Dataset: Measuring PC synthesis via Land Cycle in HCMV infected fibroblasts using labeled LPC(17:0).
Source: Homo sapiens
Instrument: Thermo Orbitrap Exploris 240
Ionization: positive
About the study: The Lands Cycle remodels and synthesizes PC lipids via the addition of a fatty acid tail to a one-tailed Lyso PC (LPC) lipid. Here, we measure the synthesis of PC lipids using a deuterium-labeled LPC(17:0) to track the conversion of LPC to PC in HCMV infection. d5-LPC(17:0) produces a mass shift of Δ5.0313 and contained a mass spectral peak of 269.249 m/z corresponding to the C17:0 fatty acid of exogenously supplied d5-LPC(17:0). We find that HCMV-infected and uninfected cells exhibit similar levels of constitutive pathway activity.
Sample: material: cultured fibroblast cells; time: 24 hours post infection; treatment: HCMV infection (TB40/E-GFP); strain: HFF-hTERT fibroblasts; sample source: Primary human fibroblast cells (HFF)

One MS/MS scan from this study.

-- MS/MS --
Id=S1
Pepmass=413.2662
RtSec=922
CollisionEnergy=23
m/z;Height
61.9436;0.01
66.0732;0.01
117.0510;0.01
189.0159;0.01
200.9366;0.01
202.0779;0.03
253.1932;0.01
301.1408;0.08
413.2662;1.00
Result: Tentatively Dioctyl Phthalate, CCCCCCCCOC(=O)c1ccccc1C(=O)OCCCCCCCC or a related isomer (C24H38O4, [M+Na]+). Estimated probability 0.53.
Ranked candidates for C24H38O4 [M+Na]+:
  Dioctyl Phthalate, CCCCCCCCOC(=O)c1ccccc1C(=O)OCCCCCCCC, p=53%
  Diisooctyl phthalate, CC(C)CCCCCOC(=O)c1ccccc1C(=O)OCCCCCC(C)C, p=13%
  other, p=34%
Assigned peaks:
  413.2662 C24H38NaO4+ (precursor)
  301.1408 C16H22NaO4+
  189.0159 C8H6NaO4+
